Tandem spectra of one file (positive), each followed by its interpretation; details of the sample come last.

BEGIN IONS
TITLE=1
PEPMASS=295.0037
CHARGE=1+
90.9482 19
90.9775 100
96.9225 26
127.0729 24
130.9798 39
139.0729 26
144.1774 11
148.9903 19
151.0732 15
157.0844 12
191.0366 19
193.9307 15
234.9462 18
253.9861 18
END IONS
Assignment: Likely inorganic or metal-containing ion. Estimated probability 0.80. RT 24.3 min. Collision energy 30.

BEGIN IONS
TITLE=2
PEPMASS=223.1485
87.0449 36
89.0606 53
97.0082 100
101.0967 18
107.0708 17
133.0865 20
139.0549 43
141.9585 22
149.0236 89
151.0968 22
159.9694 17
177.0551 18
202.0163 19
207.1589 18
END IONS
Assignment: Not annotated. RT 26.7 min. Collision energy 30.

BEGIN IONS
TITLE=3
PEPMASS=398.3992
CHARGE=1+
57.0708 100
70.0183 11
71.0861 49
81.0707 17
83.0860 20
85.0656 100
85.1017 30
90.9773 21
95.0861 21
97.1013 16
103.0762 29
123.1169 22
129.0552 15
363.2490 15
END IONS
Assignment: Likely formula C25H48O2 ([M+NH4]+, ion C25H52NO2+). Estimated probability 0.75. RT 28.4 min. Collision energy 30.
Assigned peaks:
- m/z 57.0708 C4H9+
- m/z 71.0861 C5H11+
- m/z 81.0707 C6H9+
- m/z 83.0860 C6H11+
- m/z 85.0656 C5H9O+
- m/z 85.1017 C6H13+
- m/z 95.0861 C7H11+
- m/z 97.1013 C7H13+
- m/z 103.0762 C5H11O2+
- m/z 123.1169 C9H15+

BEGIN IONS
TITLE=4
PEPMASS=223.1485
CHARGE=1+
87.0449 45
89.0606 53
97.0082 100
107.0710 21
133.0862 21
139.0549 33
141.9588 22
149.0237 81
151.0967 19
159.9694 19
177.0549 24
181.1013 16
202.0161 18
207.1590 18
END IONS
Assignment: Precursor loses C3H6 to 181.1013. RT 27.1 min. Collision energy 30.

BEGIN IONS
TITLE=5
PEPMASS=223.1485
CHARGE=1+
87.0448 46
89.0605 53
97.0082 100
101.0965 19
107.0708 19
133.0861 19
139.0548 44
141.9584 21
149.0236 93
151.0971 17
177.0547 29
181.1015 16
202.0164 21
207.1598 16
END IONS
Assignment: Precursor loses C3H6 to 181.1015. RT 28.8 min. Collision energy 30.

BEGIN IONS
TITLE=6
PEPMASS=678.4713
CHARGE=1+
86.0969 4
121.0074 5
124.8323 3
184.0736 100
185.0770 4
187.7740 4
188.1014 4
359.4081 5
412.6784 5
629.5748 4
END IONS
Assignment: Best ion formula, uncertain: C35H69NO9P+. Estimated probability 0.88. RT 20.7 min. Collision energy 30.
Assigned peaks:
- m/z 86.0969 C5H12N+
- m/z 184.0736 C5H15NO4P+

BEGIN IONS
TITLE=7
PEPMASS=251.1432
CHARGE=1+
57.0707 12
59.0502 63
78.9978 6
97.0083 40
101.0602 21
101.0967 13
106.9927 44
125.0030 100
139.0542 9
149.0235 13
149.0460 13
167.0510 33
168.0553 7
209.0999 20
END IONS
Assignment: No confident match or formula. The spectrum may be mixed. RT 28.7 min. Collision energy 30.

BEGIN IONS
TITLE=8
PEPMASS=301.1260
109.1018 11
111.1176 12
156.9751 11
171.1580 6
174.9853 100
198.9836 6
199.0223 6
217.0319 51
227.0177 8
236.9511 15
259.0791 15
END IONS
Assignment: Candidate ion formulas, none certain: C12H22NaO7+ (score 0.52, explains 74%); C18H21O2S+ (score 0.21, explains 67%). The first would be C12H22O7 as [M+Na]+. If C12H22NaO7+: assigned ions: 259.0791 C9H16NaO7+, 217.0319 C6H10NaO7+, 199.0223 C6H8NaO6+, 174.9853 C3H4NaO7+, 156.9751 C3H2NaO6+, 111.1176 C8H15+, 109.1018 C8H13+. Precursor loses C3H6 to 259.0791. RT 16.4 min. Collision energy 30.

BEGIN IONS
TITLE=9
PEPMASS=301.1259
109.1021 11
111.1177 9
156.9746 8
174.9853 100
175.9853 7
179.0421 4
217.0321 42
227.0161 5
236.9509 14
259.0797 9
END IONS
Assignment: Candidate ion formulas, none certain: C12H22NaO7+ (score 0.39, explains 57%); C18H21O2S+ (score 0.35, explains 50%). RT 15.6 min. Collision energy 30.

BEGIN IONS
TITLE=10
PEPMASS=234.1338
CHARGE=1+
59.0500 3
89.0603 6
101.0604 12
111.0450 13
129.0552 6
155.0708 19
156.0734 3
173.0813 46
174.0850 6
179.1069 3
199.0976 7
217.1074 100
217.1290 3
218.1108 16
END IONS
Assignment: [M+NH4]+ of C10H16O5; probably Lactone G (AA-DEG), O=C1CCCCC(=O)OCCOCCO1 or a near isomer. Estimated probability 0.81. RT 23.8 min. Collision energy 30.
Assigned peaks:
- m/z 89.0603 C4H9O2+ loss of C6H11NO3
- m/z 101.0604 C5H9O2+ loss of C5H11NO3
- m/z 111.0450 C6H7O2+ loss of C4H13NO3
- m/z 129.0552 C6H9O3+ loss of C4H11NO2
- m/z 155.0708 C8H11O3+ loss of C2H9NO2
- m/z 173.0813 C8H13O4+ loss of C2H7NO
- m/z 199.0976 C10H15O4+ loss of H2O + NH3
- m/z 217.1074 C10H17O5+ loss of NH3
Structure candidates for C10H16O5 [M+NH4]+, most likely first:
- Lactone G (AA-DEG), O=C1CCCCC(=O)OCCOCCO1, p=0.42
- other, p=0.58

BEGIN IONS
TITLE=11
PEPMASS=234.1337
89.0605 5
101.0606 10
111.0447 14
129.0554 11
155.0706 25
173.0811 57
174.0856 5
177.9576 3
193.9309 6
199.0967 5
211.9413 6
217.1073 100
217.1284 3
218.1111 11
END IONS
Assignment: [M+NH4]+ of C10H16O5; probably Lactone G (AA-DEG), O=C1CCCCC(=O)OCCOCCO1 or a near isomer. Estimated probability 0.81. RT 17.3 min. Collision energy 30.
Assigned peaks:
- m/z 89.0605 C4H9O2+ loss of C6H11NO3
- m/z 101.0606 C5H9O2+ loss of C5H11NO3
- m/z 111.0447 C6H7O2+ loss of C4H13NO3
- m/z 129.0554 C6H9O3+ loss of C4H11NO2
- m/z 155.0706 C8H11O3+ loss of C2H9NO2
- m/z 173.0811 C8H13O4+ loss of C2H7NO
- m/z 199.0967 C10H15O4+ loss of H2O + NH3
- m/z 217.1073 C10H17O5+ loss of NH3
Structure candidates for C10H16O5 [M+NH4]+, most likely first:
- Lactone G (AA-DEG), O=C1CCCCC(=O)OCCOCCO1, p=0.42
- other, p=0.58

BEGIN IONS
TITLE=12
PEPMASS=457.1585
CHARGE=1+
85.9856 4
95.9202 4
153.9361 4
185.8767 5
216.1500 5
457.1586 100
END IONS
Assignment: Ion formula C21H26N2NaO8+; adduct and structure open. This ion alone may not settle the call. RT 17.7 min. Collision energy 30.

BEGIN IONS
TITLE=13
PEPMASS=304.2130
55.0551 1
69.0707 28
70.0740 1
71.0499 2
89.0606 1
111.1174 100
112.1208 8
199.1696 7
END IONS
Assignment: No annotation. The spectrum may be mixed. RT 17.0 min. Collision energy 30.

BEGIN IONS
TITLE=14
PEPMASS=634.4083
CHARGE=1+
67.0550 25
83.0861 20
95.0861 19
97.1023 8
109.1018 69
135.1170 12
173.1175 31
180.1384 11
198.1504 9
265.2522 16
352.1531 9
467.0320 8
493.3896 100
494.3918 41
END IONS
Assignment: Best ion formula, uncertain: C32H61NO9P+. RT 18.3 min. Collision energy 30.
Assigned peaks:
- m/z 67.0550 C5H7+
- m/z 83.0861 C6H11+
- m/z 95.0861 C7H11+
- m/z 97.1023 C7H13+
- m/z 109.1018 C8H13+
- m/z 135.1170 C10H15+
- m/z 173.1175 C9H17O3+
- m/z 180.1384 C11H18NO+
- m/z 198.1504 C11H20NO2+
- m/z 352.1531 C14H27NO7P+
- m/z 493.3896 C30H53O5+ loss of C2H8NO4P

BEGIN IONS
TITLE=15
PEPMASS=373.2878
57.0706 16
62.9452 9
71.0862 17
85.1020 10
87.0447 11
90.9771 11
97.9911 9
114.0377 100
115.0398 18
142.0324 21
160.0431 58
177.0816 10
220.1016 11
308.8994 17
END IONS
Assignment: Unassigned. RT 20.6 min. Collision energy 30.

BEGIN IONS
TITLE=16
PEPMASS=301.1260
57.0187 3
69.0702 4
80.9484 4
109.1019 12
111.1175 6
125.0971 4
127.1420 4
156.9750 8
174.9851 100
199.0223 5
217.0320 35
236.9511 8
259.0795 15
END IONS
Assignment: Candidate ion formulas, none certain: C12H22NaO7+ (score 0.42, explains 76%); C18H21O2S+ (score 0.18, explains 69%). Precursor loses C3H6 to 259.0795. RT 16.7 min. Collision energy 30.

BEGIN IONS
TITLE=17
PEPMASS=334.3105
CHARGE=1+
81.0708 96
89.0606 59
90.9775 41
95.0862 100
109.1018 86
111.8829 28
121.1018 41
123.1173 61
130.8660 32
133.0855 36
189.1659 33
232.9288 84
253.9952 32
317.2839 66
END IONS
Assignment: Best ion formula, uncertain: C22H40NO+. This spectrum alone may not be enough to confirm it. Estimated probability 0.82. RT 21.4 min. Collision energy 30.
Assigned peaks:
- m/z 81.0708 C6H9+
- m/z 95.0862 C7H11+
- m/z 109.1018 C8H13+
- m/z 121.1018 C9H13+
- m/z 123.1173 C9H15+
- m/z 317.2839 C22H37O+ loss of NH3

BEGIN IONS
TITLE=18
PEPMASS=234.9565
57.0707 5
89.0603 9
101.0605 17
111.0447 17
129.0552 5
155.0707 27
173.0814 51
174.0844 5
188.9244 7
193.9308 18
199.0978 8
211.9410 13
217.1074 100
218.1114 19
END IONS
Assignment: Unassigned. RT 15.8 min. Collision energy 30.

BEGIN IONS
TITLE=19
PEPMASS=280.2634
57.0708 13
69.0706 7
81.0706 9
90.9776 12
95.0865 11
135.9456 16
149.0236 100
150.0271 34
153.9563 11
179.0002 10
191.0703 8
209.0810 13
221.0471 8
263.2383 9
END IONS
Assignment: Best ion formula, uncertain: C18H34NO+. This spectrum alone may not be enough to confirm it. Much of the strong signal is not assigned to this ion. RT 15.5 min. Collision energy 30.

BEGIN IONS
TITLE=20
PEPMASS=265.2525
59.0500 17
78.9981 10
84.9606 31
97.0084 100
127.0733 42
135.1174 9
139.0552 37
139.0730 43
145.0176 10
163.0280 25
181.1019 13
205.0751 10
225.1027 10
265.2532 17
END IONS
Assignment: Best ion formula, uncertain: C18H33O+. May be an in-source fragment. Much of the strong signal is not assigned to this ion. RT 17.9 min. Collision energy 30.

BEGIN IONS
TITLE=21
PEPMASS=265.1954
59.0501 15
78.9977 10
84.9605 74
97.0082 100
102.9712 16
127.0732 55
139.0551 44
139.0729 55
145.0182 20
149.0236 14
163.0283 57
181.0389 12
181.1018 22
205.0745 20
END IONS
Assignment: No annotation. RT 27.6 min. Collision energy 30.

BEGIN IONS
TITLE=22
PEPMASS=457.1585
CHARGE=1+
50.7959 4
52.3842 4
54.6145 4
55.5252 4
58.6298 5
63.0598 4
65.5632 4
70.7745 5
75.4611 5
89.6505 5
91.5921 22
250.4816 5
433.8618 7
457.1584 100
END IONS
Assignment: Ion formula C21H26N2NaO8+; adduct and structure open. This ion alone may not settle the call. RT 19.4 min. Collision energy 30.

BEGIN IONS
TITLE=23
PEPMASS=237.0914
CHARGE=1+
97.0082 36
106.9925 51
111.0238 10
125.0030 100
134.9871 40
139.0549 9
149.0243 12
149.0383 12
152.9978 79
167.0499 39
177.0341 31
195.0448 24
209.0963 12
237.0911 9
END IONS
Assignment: Precursor loses CO to 209.0963, C3H6 to 195.0448. RT 18.4 min. Collision energy 30.

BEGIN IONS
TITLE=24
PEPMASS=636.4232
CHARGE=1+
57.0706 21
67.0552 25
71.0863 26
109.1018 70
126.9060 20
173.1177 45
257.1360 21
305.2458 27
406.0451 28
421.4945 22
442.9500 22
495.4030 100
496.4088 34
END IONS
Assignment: Ion formula C32H63NO9P+; adduct and structure open. This scan alone may not settle the call. RT 21.3 min. Collision energy 30.

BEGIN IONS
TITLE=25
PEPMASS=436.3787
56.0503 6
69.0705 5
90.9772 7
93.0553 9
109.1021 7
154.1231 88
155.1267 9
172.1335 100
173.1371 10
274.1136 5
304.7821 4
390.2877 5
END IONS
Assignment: Likely formula C27H49NO3 ([M+H]+, ion C27H50NO3+). Estimated probability 0.89. RT 19.2 min. Collision energy 30.
Assigned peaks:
- m/z 56.0503 C3H6N+
- m/z 69.0705 C5H9+
- m/z 93.0553 C3H9O3+
- m/z 109.1021 C8H13+
- m/z 154.1231 C9H16NO+
- m/z 172.1335 C9H18NO2+

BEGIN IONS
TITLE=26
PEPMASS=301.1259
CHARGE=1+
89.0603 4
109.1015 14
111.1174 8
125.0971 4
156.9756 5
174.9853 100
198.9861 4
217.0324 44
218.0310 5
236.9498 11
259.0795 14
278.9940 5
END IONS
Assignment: Candidate ion formulas, none certain: C12H22NaO7+ (score 0.50, explains 67%); C18H21O2S+ (score 0.39, explains 67%). The first would be C12H22O7 as [M+Na]+. If C12H22NaO7+: peaks explained: 259.0795 C9H16NaO7+, 217.0324 C6H10NaO7+, 174.9853 C3H4NaO7+, 156.9756 C3H2NaO6+, 111.1174 C8H15+, 109.1015 C8H13+, 89.0603 C4H9O2+. Precursor loses C3H6 to 259.0795. RT 18.3 min. Collision energy 30.

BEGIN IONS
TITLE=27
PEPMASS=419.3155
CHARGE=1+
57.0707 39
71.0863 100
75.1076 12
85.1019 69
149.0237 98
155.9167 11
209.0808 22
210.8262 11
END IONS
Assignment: Likely formula C26H42O4 ([M+H]+, ion C26H43O4+). Estimated probability 0.96. RT 20.2 min. Collision energy 30.
Assigned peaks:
- m/z 57.0707 C4H9+
- m/z 71.0863 C5H11+
- m/z 85.1019 C6H13+
- m/z 149.0237 C8H5O3+
- m/z 209.0808 C11H13O4+
Structure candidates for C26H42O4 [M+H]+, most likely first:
- Diisononyl phthalate, CC(C)CCCCCCOC(=O)c1ccccc1C(=O)OCCCCCCC(C)C, p=0.30
- Bis(3,5,5-trimethylhexyl) phthalate, CC(CCOC(=O)c1ccccc1C(=O)OCCC(C)CC(C)(C)C)CC(C)(C)C, p=0.05
- bis(2,4-dimethylheptyl) benzene-1,2-dicarboxylate, CCCC(C)CC(C)COC(=O)c1ccccc1C(=O)OCC(C)CC(C)CCC, p=0.03
- other, p=0.62

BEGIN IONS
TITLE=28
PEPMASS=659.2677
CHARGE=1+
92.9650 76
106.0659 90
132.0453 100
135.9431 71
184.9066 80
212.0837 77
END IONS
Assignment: Best ion formula, uncertain: C33H50KO7P2+. This ion alone may not settle the call. RT 25.0 min. Collision energy 30.

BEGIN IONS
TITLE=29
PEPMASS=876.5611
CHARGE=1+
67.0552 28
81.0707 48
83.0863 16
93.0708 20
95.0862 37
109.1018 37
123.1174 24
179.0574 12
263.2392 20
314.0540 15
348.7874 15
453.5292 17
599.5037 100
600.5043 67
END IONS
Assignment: Ion formula C45H83NO13P+; adduct and structure open. This scan alone may not settle the call. Estimated probability 0.92. RT 29.5 min. Collision energy 30.
Assigned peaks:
- m/z 67.0552 C5H7+
- m/z 81.0707 C6H9+
- m/z 83.0863 C6H11+
- m/z 93.0708 C7H9+
- m/z 95.0862 C7H11+
- m/z 109.1018 C8H13+
- m/z 123.1174 C9H15+
- m/z 179.0574 C9H9NO3+•
- m/z 599.5037 C39H67O4+

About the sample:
Organism listed for the study: Reticulitermes speratus
Mass spectrometer: Q Exactive
This injection: tissue: Soldier midgut content; organism: Reticulitermes speratus; isolate: SMC_MT548
Accession: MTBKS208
